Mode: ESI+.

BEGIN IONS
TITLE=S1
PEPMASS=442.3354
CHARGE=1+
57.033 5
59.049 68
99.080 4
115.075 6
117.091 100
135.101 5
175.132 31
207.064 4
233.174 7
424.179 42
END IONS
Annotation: Likely PPG (7), CC(O)COC(C)COC(C)COC(C)COC(C)COC(C)COC(C)CO (C21H44O8, [M+NH4]+). Likely class: Organooxygen compounds. Eluted at 10.9 min.
Chance of each structure for C21H44O8 [M+NH4]+: 84% PPG (7), CC(O)COC(C)COC(C)COC(C)COC(C)COC(C)COC(C)CO; 3% CC(O)COCC(C)OCC(C)OCC(C)OCC(C)OCC(C)OCC(C)O; 13% not listed
Fragment ions: m/z 57.033 C3H5O+; m/z 59.049 C3H7O+; m/z 115.075 C6H11O2+; m/z 117.091 C6H13O2+; m/z 135.101 C6H15O3+; m/z 175.132 C9H19O3+; m/z 233.174 C12H25O4+

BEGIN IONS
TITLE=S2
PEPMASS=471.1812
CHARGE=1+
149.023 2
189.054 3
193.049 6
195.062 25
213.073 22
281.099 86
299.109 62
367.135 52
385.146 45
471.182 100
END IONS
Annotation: Likely CC(O)CC(=O)OC(C)CC(=O)OC(C)CC(=O)OC(C)CC(=O)OC(C)CC(=O)O (C20H32O11, [M+Na]+). Likely class: Carboxylic acids and derivatives. Eluted at 11.0 min.
Chance of each structure for C20H32O11 [M+Na]+: 78% CC(O)CC(=O)OC(C)CC(=O)OC(C)CC(=O)OC(C)CC(=O)OC(C)CC(=O)O; 22% not listed
Fragment ions: m/z 189.054 C11H9O3+; m/z 193.049 C10H9O4+; m/z 195.062 C8H12NaO4+; m/z 213.073 C8H14NaO5+; m/z 281.099 C12H18NaO6+; m/z 299.109 C12H20NaO7+; m/z 367.135 C16H24NaO8+; m/z 385.146 C16H26NaO9+; m/z 471.182 C20H32NaO11+ precursor

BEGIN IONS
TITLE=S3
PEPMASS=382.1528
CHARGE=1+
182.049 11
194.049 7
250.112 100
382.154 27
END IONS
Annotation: Likely CSc1nc(NCC=C(C)C)c2ncn(C3OC(CO)C(O)C3O)c2n1 (C16H23N5O4S, [M+H]+). Likely class: Purine nucleosides. Eluted at 11.0 min.
Chance of each structure for C16H23N5O4S [M+H]+: 73% CSc1nc(NCC=C(C)C)c2ncn(C3OC(CO)C(O)C3O)c2n1; 27% not listed
Fragment ions: m/z 182.049 C6H8N5S+; m/z 194.049 C7H8N5S+; m/z 250.112 C11H16N5S+ (piece *n1cnc2c(NCC=C(C)C)nc(SC)nc21); m/z 382.154 C16H24N5O4S+ precursor

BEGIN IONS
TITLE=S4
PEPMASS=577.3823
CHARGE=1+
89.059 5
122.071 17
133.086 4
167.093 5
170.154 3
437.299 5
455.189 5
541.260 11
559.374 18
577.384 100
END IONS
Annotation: Mass differences fit H2O to 559.374. Low-mass fragments fit 170.154 C10H20NO+, 167.093 C7H11N4O+, 133.086 C6H13O3+, 122.071 C6H8N3+, 89.059 C4H9O2+. Formula: undetermined. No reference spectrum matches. Eluted at 11.0 min.

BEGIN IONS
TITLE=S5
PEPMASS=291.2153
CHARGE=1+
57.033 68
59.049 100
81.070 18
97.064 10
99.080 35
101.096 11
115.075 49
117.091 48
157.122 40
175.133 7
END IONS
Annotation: [M+H]+ of C15H30O5; a weak lead is C=CCOCC(C)OCC(C)OCC(C)OCC(C)O or something close to it. Eluted at 11.1 min.
Chance of each structure for C15H30O5 [M+H]+: 40% C=CCOCC(C)OCC(C)OCC(C)OCC(C)O; 18% 2-[2-[2-(2-prop-2-enoxypropoxy)propoxy]propoxy]propan-1-ol, C=CCOC(C)COC(C)COC(C)COC(C)CO; 42% not listed
Fragment ions: m/z 57.033 C3H5O+; m/z 59.049 C3H7O+; m/z 81.070 C6H9+; m/z 97.064 C6H9O+; m/z 99.080 C6H11O+; m/z 101.096 C6H13O+; m/z 115.075 C6H11O2+; m/z 117.091 C6H13O2+; m/z 157.122 C9H17O2+; m/z 175.133 C9H19O3+

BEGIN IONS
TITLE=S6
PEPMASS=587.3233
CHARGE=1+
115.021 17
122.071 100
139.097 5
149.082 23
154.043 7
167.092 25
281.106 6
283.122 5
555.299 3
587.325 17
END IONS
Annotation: Low-mass fragments fit 167.092 C7H11N4O+, 149.082 C7H9N4+, 139.097 C6H11N4+, 122.071 C6H8N3+. Formula candidates: C31H47N4O5S+, score 0.22. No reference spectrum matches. Eluted at 11.1 min.

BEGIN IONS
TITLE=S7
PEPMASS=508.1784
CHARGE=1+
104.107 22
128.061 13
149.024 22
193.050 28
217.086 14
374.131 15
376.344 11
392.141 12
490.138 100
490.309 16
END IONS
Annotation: The ion is C24H30NO11+. A better scan would help confirm this. Eluted at 11.2 min.

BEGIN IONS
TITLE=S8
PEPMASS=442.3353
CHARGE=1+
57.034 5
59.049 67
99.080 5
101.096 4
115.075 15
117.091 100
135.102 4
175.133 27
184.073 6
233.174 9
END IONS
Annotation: Likely PPG (7), CC(O)COC(C)COC(C)COC(C)COC(C)COC(C)COC(C)CO (C21H44O8, [M+NH4]+). Likely class: Organooxygen compounds. Eluted at 11.3 min.
Chance of each structure for C21H44O8 [M+NH4]+: 84% PPG (7), CC(O)COC(C)COC(C)COC(C)COC(C)COC(C)COC(C)CO; 3% CC(O)COCC(C)OCC(C)OCC(C)OCC(C)OCC(C)OCC(C)O; 13% not listed
Fragment ions: m/z 57.034 C3H5O+; m/z 59.049 C3H7O+; m/z 99.080 C6H11O+; m/z 115.075 C6H11O2+; m/z 117.091 C6H13O2+; m/z 135.102 C6H15O3+; m/z 175.133 C9H19O3+; m/z 233.174 C12H25O4+

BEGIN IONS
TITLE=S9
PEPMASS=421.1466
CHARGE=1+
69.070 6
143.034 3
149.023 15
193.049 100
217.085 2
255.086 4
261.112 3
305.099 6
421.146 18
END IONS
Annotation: Best ion formula, uncertain: C21H25O9+. Eluted at 11.4 min.
Fragment ions: m/z 69.070 C5H9+; m/z 149.023 C8H5O3+; m/z 193.049 C10H9O4+; m/z 255.086 C12H15O6+; m/z 421.146 C21H25O9+ precursor

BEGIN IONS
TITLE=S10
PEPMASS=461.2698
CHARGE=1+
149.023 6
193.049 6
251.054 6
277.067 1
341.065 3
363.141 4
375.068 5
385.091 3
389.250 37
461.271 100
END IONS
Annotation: Tentatively CCCCCCOCCOCCOCCOCCOCCOCCOCCC(=O)O (C21H42O9, [M+Na]+). Eluted at 11.4 min.
Chance of each structure for C21H42O9 [M+Na]+: 64% CCCCCCOCCOCCOCCOCCOCCOCCOCCC(=O)O; 6% CC(O)COC(C)COC(C)COC(C)COC(C)COC(C)COCCC(=O)O; 30% not listed
Fragment ions: m/z 149.023 C8H5O3+; m/z 193.049 C10H9O4+; m/z 389.250 C18H38NaO7+; m/z 461.271 C21H42NaO9+ precursor

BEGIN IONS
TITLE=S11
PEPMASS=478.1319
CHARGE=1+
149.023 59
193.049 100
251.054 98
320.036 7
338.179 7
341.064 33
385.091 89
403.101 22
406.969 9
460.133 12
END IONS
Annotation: Best ion formula, uncertain: C22H24NO11+. Eluted at 11.4 min.
Fragment ions: m/z 149.023 C8H5O3+; m/z 193.049 C10H9O4+; m/z 251.054 C12H11O6+; m/z 341.064 C18H13O7+; m/z 385.091 C20H17O8+; m/z 403.101 C20H19O9+

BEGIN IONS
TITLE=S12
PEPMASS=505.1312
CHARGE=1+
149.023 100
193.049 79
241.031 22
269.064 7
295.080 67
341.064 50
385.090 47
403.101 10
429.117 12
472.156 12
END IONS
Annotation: Best ion formula, uncertain: C24H25O12+. Eluted at 11.5 min.
Fragment ions: m/z 149.023 C8H5O3+; m/z 193.049 C10H9O4+; m/z 269.064 C12H13O7+; m/z 295.080 C14H15O7+; m/z 341.064 C18H13O7+; m/z 385.090 C20H17O8+; m/z 403.101 C20H19O9+; m/z 429.117 C22H21O9+

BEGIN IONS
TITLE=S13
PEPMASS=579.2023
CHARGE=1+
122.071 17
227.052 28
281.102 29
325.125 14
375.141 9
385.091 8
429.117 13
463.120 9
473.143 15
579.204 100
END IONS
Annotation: Ion C26H36NaO13+, likely [M+Na]+ of C26H36O13; structure open. A better scan would help confirm this. Eluted at 11.5 min.
Fragment ions: m/z 227.052 C8H12NaO6+; m/z 281.102 C14H17O6+; m/z 325.125 C14H22NaO7+; m/z 375.141 C18H24NaO7+; m/z 463.120 C20H24NaO11+; m/z 473.143 C24H25O10+; m/z 579.204 C26H36NaO13+ precursor

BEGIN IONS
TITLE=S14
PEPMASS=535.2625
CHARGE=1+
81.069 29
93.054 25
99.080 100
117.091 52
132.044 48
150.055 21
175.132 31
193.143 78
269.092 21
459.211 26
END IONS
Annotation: Ion C27H39N2O9+, likely [M+H]+ of C27H38N2O9; structure open. Eluted at 11.5 min.
Fragment ions: m/z 81.069 C6H9+; m/z 93.054 C3H9O3+; m/z 99.080 C6H11O+; m/z 117.091 C6H13O2+; m/z 132.044 C8H6NO+; m/z 150.055 C8H8NO2+; m/z 175.132 C9H19O3+; m/z 193.143 C9H21O4+; m/z 269.092 C15H13N2O3+; m/z 459.211 C24H31N2O7+

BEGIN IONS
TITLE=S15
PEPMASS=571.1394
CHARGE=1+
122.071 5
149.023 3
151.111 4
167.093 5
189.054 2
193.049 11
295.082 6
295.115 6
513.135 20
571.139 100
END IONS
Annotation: Best ion formula, uncertain: C26H28NaO13+. Eluted at 11.6 min.
Fragment ions: m/z 149.023 C8H5O3+; m/z 151.111 C10H15O+; m/z 189.054 C11H9O3+; m/z 193.049 C10H9O4+; m/z 513.135 C24H26NaO11+; m/z 571.139 C26H28NaO13+ precursor

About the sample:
Source given for the study: environmental samples
MS platform: LTQ Orbitrap Elite
Preparation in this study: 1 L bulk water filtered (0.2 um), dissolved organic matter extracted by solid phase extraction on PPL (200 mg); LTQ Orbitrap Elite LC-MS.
Extract: solid phase extraction, PPL 200 mg
Material: bulk seawater dissolved organic matter
Project: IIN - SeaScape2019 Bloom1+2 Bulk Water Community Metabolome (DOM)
